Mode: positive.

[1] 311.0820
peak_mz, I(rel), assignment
92.048, 4, C6H6N+ from *c1ccc(N)cc1
108.045, 33, C6H6NO+
124.053, 5, 
127.050, 5, C5H7N2O2+
141.053, 7, 
154.061, 15, C6H8N3O2+ from *Nc1cc(OC)nc(OC)n1
155.070, 11, C8H11O3+
156.011, 44, C6H6NO2S+ from *S(=O)(=O)c1ccc(N)cc1
156.078, 100, C6H10N3O2+ from *Nc1cc(OC)nc(OC)n1
157.080, 9, 
173.060, 9, 
218.022, 13, C6H8N3O4S+ from *S(=O)(=O)Nc1cc(OC)nc(OC)n1
245.101, 12, C12H13N4O2+
311.082, 17, C12H15N4O4S+ (precursor)
Assignment: Likely Sulfadimethoxine, COc1cc(NS(=O)(=O)c2ccc(N)cc2)nc(OC)n1 (C12H14N4O4S, [M+H]+). Likely class: Benzene and substituted derivatives. Estimated probability 0.78. RT 4.4 min.
Chance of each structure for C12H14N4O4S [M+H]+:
Sulfadimethoxine, COc1cc(NS(=O)(=O)c2ccc(N)cc2)nc(OC)n1: 78%
sulphamoprine, COc1cc(OC)nc(NS(=O)(=O)c2ccc(N)cc2)n1: 9%
Sulfadoxine, COc1ncnc(NS(=O)(=O)c2ccc(N)cc2)c1OC: 5%
something else: 8%

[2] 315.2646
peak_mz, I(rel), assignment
155.143, 12, C10H19O+
212.202, 100, C13H26NO+
213.205, 11, 
313.199, 3, 
Assignment: Tentatively 2-[3-(decanoylamino)propyl-dimethylazaniumyl]acetate, CCCCCCCCCC(=O)NCCC[N+](C)(C)CC(=O)[O-] (C17H34N2O3, [M+H]+). Estimated probability 0.54. RT 5.1 min.
Chance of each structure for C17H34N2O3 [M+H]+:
2-[3-(decanoylamino)propyl-dimethylazaniumyl]acetate, CCCCCCCCCC(=O)NCCC[N+](C)(C)CC(=O)[O-]: 54%
something else: 46%

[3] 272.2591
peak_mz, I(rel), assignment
104.071, 15, C4H10NO2+
224.234, 6, 
272.258, 100, C16H34NO2+ (precursor)
Assignment: Ion formula C16H34NO2+; adduct and structure open. This scan alone may not settle the call. Estimated probability 0.97. RT 6.2 min.
Chance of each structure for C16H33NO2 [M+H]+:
2-(Dodecyldimethylammonio)acetate, CCCCCCCCCCCC[N+](C)(C)CC(=O)[O-]: 34%
something else: 66%

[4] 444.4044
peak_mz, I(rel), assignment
311.294, 100, C20H39O2+
312.297, 34, 
313.301, 5, 
442.286, 6, 
444.404, 18, C26H54NO4+ (precursor)
Assignment: Ion formula probably C26H54NO4+. Estimated probability 0.68. RT 8.8 min.
Chance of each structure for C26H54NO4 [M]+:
CCCCCCCCCCCCCCCCCC(=O)OCC[N+](C)(C)CCOCCO (in silico): 11%
something else: 89%

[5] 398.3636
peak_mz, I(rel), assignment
107.085, 2, 
121.103, 3, 
135.115, 2, 
309.280, 100, C20H37O2+
310.283, 20, 
311.287, 3, 
398.364, 12, C24H48NO3+ (precursor)
Assignment: [M]+ of C24H48NO3; a weak lead is CCCCCCCCC=CCCCCCCCC(=O)OCC[N+](C)(C)CCO or something close to it. Estimated probability 0.58. RT 8.0 min.
Chance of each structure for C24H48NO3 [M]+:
CCCCCCCCC=CCCCCCCCC(=O)OCC[N+](C)(C)CCO: 58%
something else: 42%

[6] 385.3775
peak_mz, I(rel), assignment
95.085, 3, 
283.262, 14, C18H35O2+
284.265, 4, 
297.278, 43, C19H37O2+
298.284, 10, 
324.326, 100, C21H42NO+
325.330, 35, 
326.331, 3, 
Assignment: Likely formula C23H48N2O2 ([M+H]+, ion C23H49N2O2+). Estimated probability 0.70. RT 8.1 min.
Chance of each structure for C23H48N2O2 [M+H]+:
N,N-dimethyl-3-(octadecanoylamino)propan-1-amine oxide, CCCCCCCCCCCCCCCCCC(=O)NCCC[N+](C)(C)[O-]: 49%
something else: 51%

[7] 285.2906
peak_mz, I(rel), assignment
109.101, 6, C8H13+
120.101, 5, 
183.172, 11, C12H23O+
214.251, 4, 
240.232, 100, C15H30NO+
241.236, 19, 
285.287, 11, C17H37N2O+ (precursor)
Assignment: [M+H]+ of C17H36N2O; probably N-[3-(Dimethylamino)propyl]dodecanamide, CCCCCCCCCCCC(=O)NCCCN(C)C or a near isomer. Likely class: Fatty Acyls. Estimated probability 0.90. RT 5.9 min.
Chance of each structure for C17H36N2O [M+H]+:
N-[3-(Dimethylamino)propyl]dodecanamide, CCCCCCCCCCCC(=O)NCCCN(C)C: 90%
something else: 10%

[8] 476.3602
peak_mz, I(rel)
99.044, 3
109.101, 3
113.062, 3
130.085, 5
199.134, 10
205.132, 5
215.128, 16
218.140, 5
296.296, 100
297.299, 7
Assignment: Neutral losses: C6H12O6 to 296.296. Formula candidates: C25H50NO7+, score 0.40. RT 7.4 min.

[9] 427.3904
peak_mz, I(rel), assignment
311.296, 100, C20H39O2+
312.299, 2, 
324.327, 69, C21H42NO+
325.331, 14, 
326.334, 2, 
Assignment: [M+H]+ of C25H50N2O3; a weak lead is carboxymethyl-dimethyl-[3-(octadecanoylamino)propyl]azanium, CCCCCCCCCCCCCCCCCC(=O)NCCC[N+](C)(C)CC(=O)[O-] or something close to it. Estimated probability 0.53. RT 8.3 min.
Chance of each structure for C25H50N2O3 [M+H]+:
carboxymethyl-dimethyl-[3-(octadecanoylamino)propyl]azanium, CCCCCCCCCCCCCCCCCC(=O)NCCC[N+](C)(C)CC(=O)[O-]: 53%
something else: 47%

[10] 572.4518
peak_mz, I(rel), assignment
125.097, 2, 
133.087, 2, 
215.128, 93, C11H19O4+
216.132, 10, 
217.134, 1, 
247.204, 2, 
283.264, 100, C18H35O2+
284.267, 22, 
285.273, 3, 
291.234, 2, 
309.282, 2, 
455.333, 1, 
495.325, 1, 
572.451, 20, C32H62NO7+ (precursor)
Assignment: Ion formula probably C32H62NO7+. Estimated probability 0.67. RT 8.2 min.
Chance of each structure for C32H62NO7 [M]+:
CCCCCCCCCCCCCCCC(=O)OCC[N+](C)(CCO)CCOC(=O)CCCCCCCC(=O)O (in silico): 14%
something else: 86%

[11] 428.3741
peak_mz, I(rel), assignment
95.084, 1, 
309.280, 100, C20H37O2+
310.283, 21, 
311.287, 3, 
428.373, 11, C25H50NO4+ (precursor)
Assignment: [M]+ of C25H50NO4; a weak lead is CCCCCCCCC=CCCCCCCCC(=O)OCC[N+](C)(CCO)CCO or something close to it. Estimated probability 0.59. RT 7.8 min.
Chance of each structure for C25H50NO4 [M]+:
CCCCCCCCC=CCCCCCCCC(=O)OCC[N+](C)(CCO)CCO: 59%
something else: 41%

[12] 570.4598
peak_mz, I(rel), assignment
133.087, 36, C6H13O3+
177.112, 26, C8H17O4+
183.212, 10, C13H27+
215.128, 93, C11H19O4+
216.131, 11, 
221.141, 10, 
227.236, 8, C15H31O+
271.265, 9, C17H35O2+
311.296, 100, C20H39O2+
312.298, 25, 
368.354, 17, 
369.352, 7, 
371.227, 9, C16H35O9+
553.432, 10, C29H61O9+
Assignment: Likely formula C29H60O9 ([M+NH4]+, ion C29H64NO9+). This scan alone may not settle the call. Estimated probability 0.92. RT 8.9 min.
Chance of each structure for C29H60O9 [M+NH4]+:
CCCCCCCCCCCCCOCCOCCOCCOCCOCCOCCOCCOCCO: 25%
CC(C)CCCCCCCCCCOCCOCCOCCOCCOCCOCCOCCOCCO: 9%
something else: 66%

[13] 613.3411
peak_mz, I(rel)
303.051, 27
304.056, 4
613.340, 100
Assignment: Ion formula C26H54NaO14+; adduct and structure open. This ion alone may not settle the call. RT 3.6 min.

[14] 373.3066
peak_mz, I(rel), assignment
253.217, 17, C16H29O2+
254.248, 100, C16H32NO+
255.252, 26, 
298.270, 9, C18H36NO2+
312.251, 5, C18H34NO3+
Assignment: [M+H]+ of C20H40N2O4; probably CCCCCCCCCCCCCC(=O)NCCN(CCO)CC(=O)O or a near isomer. Likely class: Carboxylic acids and derivatives. Estimated probability 0.80. RT 6.5 min.
Chance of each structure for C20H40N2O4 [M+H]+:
CCCCCCCCCCCCCC(=O)NCCN(CCO)CC(=O)O: 80%
something else: 20%

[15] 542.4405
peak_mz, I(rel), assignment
215.129, 100, C11H19O4+
216.132, 13, 
283.265, 99, C18H35O2+
284.266, 29, 
285.272, 5, 
311.292, 8, C20H39O2+
542.440, 26, C31H60NO6+ (precursor)
Assignment: Ion formula probably C31H60NO6+. Estimated probability 0.67. RT 8.3 min.
Chance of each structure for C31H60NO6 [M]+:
CCCCCCCCCCCCCCCC(=O)OCC[N+](C)(C)CCOC(=O)CCCCCCCC(=O)O (in silico): 15%
something else: 85%

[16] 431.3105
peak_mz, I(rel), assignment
133.064, 4, 
298.274, 100, C18H36NO2+
299.278, 19, 
300.279, 6, 
312.253, 22, C18H34NO3+
313.258, 5, 
Assignment: [M+H]+ of C22H42N2O6; a weak lead is CCCCCCCCCCCCCC(=O)N(CCO)CCN(CC(=O)O)CC(=O)O or something close to it. Likely class: Carboxylic acids and derivatives. Estimated probability 0.66. RT 6.5 min.
Chance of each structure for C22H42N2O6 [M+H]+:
CCCCCCCCCCCCCC(=O)N(CCO)CCN(CC(=O)O)CC(=O)O: 66%
something else: 34%

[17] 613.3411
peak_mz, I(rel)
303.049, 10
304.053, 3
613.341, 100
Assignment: Ion formula C26H54NaO14+; adduct and structure open. This ion alone may not settle the call. RT 3.7 min.

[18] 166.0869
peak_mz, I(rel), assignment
91.055, 4, C7H7+
92.058, 1, 
93.070, 2, 
102.047, 3, 
103.055, 100, C8H7+
104.058, 10, 
107.048, 3, 
118.065, 2, 
119.073, 4, 
120.082, 99, C8H10N+
121.084, 13, 
Assignment: [M+H]+ of C9H11NO2; a weak lead is Phenylalanine, NC(Cc1ccccc1)C(=O)O or something close to it. Estimated probability 0.53. RT 0.6 min.
Chance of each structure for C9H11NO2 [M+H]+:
Phenylalanine, NC(Cc1ccccc1)C(=O)O: 36%
something else: 64%

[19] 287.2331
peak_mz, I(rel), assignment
109.101, 4, 
127.112, 18, C8H15O+ from *C(=O)CCCCCCC
184.170, 100, C11H22NO+ from *CCCNC(=O)CCCCCCC
185.175, 15, 
Assignment: Likely carboxymethyl-dimethyl-[3-(octanoylamino)propyl]azanium, CCCCCCCC(=O)NCCC[N+](C)(C)CC(=O)[O-] (C15H30N2O3, [M+H]+). Estimated probability 0.82. RT 4.1 min.
Chance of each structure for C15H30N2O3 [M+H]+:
carboxymethyl-dimethyl-[3-(octanoylamino)propyl]azanium, CCCCCCCC(=O)NCCC[N+](C)(C)CC(=O)[O-]: 82%
something else: 18%

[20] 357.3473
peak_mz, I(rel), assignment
95.086, 5, C7H11+
269.247, 51, C17H33O2+
270.250, 11, 
296.296, 100, C19H38NO+
297.298, 23, 
298.298, 7, 
Assignment: Ion formula probably C21H45N2O2+. Estimated probability 0.64. RT 7.4 min.
Chance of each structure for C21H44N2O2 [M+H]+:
3-(hexadecanoylamino)-N,N-dimethylpropan-1-amine oxide, CCCCCCCCCCCCCCCC(=O)NCCC[N+](C)(C)[O-]: 23%
something else: 77%

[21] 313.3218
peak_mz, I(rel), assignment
211.206, 5, C14H27O+
268.264, 100, C17H34NO+
269.266, 22, 
313.323, 15, C19H41N2O+ (precursor)
Assignment: [M+H]+ of C19H40N2O; probably N-[3-(dimethylamino)propyl]tetradecanamide, CCCCCCCCCCCCCC(=O)NCCCN(C)C or a near isomer. Likely class: Fatty Acyls. Estimated probability 0.81. RT 6.6 min.
Chance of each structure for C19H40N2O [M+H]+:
N-[3-(dimethylamino)propyl]tetradecanamide, CCCCCCCCCCCCCC(=O)NCCCN(C)C: 81%
something else: 19%

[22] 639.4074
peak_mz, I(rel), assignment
133.083, 1, 
292.238, 1, 
309.279, 2, C20H37O2+
553.298, 1, C29H45O10+
639.407, 100, C35H59O10+ (precursor)
Assignment: Ion formula probably C35H59O10+. This scan alone may not settle the call. Estimated probability 0.81. RT 8.2 min.
Chance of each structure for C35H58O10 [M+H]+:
CCCCCCC1C(=O)OC(C)C(O)C=CC=CC=CC=CC=C(C)C(O)CC(O)CC(O)CC(O)CC(O)CC(O)CC1O: 29%
something else: 71%

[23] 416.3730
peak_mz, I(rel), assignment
147.045, 3, 
165.055, 3, 
297.279, 100, C19H37O2+
298.282, 22, 
299.284, 5, 
416.374, 11, C24H50NO4+ (precursor)
Assignment: Ion formula probably C24H50NO4+. Estimated probability 0.75. RT 7.9 min.
Chance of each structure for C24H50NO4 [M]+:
CCCCCCCCCCCCCCCCC(=O)OCC[N+](C)(CCO)CCO (in silico): 11%
something else: 89%

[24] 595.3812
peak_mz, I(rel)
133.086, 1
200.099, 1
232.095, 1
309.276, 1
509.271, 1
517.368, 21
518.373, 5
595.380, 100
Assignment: Ion formula probably C33H55O9+. This scan alone may not settle the call. RT 8.2 min.

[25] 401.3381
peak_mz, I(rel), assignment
281.247, 19, C18H33O2+
282.279, 100, C18H36NO+
283.281, 29, 
401.339, 3, C22H45N2O4+ (precursor)
Assignment: [M+H]+ of C22H44N2O4; a weak lead is CCCCCCCCCCCCCCCC(=O)NCCN(CCO)CC(=O)O or something close to it. Estimated probability 0.62. RT 7.3 min.
Chance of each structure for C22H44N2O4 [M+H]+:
CCCCCCCCCCCCCCCC(=O)NCCN(CCO)CC(=O)O: 62%
something else: 38%

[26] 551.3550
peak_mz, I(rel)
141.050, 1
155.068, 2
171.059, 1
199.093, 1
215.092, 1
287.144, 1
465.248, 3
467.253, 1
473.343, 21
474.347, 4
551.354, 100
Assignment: Ion formula probably C29H52NaO8+. RT 8.2 min.

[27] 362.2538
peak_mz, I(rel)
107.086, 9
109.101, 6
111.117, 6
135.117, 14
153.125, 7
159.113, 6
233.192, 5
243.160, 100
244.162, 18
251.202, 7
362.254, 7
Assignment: Small ions: 135.117 C10H15+, 111.117 C8H15+, 107.086 C8H11+. RT 4.2 min.

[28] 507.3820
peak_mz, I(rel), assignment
184.062, 2, 
324.327, 100, C21H42NO+
325.329, 28, 
326.334, 5, 
429.318, 31, C23H45N2O3S+
430.320, 6, 
Assignment: [M+H]+ of C26H54N2O5S; probably CCCCCCCCCCCCCCCCCC(=O)NCCC[N+](C)(C)CC(O)CS(=O)(=O)[O-] or a near isomer. Estimated probability 0.75. RT 8.1 min.
Chance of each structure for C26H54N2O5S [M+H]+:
CCCCCCCCCCCCCCCCCC(=O)NCCC[N+](C)(C)CC(O)CS(=O)(=O)[O-]: 75%
something else: 25%

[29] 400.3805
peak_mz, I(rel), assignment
311.296, 100, C20H39O2+
312.299, 18, 
313.302, 2, 
341.304, 3, 
400.380, 13, C24H50NO3+ (precursor)
Assignment: [M]+ of C24H50NO3; a weak lead is 2-hydroxyethyl-dimethyl-(2-octadecanoyloxyethyl)azanium, CCCCCCCCCCCCCCCCCC(=O)OCC[N+](C)(C)CCO or something close to it. Estimated probability 0.59. RT 8.5 min.
Chance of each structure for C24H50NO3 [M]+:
2-hydroxyethyl-dimethyl-(2-octadecanoyloxyethyl)azanium, CCCCCCCCCCCCCCCCCC(=O)OCC[N+](C)(C)CCO: 59%
something else: 41%

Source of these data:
Organism listed for the study: Homo sapiens
Acquired on: maXis
Run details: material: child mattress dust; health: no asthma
Dataset: Mattress Dust
